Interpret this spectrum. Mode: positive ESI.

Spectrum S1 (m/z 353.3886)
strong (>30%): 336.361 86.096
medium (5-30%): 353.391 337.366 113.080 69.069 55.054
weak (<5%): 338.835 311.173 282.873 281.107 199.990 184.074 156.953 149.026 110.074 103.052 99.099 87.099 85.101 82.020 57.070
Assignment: Tentatively N'-[(Z)-octadec-9-enyl]pentane-1,5-diamine, CCCCCCCCC=CCCCCCCCCNCCCCCN or a related isomer (C23H48N2, [M+H]+). Likely class: Organonitrogen compounds. Confidence 0.60. tR 14.1 min.
Ranked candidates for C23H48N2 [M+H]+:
N'-[(Z)-octadec-9-enyl]pentane-1,5-diamine, CCCCCCCCC=CCCCCCCCCNCCCCCN: 0.60
something else: 0.40
Peaks:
353.391 C23H49N2+ precursor
86.096 C5H12N+
69.069 C5H9+
55.054 C4H7+

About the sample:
Source: Pseudomonas aeruginosa
Instrument: timsTOF Pro
Preparation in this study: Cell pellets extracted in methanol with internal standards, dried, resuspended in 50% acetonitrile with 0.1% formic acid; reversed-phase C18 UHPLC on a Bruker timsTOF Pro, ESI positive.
Material: bacterial cell pellet
Medium: LB medium
Strain: isolate ZG316717
Extract: methanol
Method: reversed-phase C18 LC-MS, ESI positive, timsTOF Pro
Time: grown to OD600 about 2
Title: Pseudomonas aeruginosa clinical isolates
Keywords: Pseudomonas aeruginosa
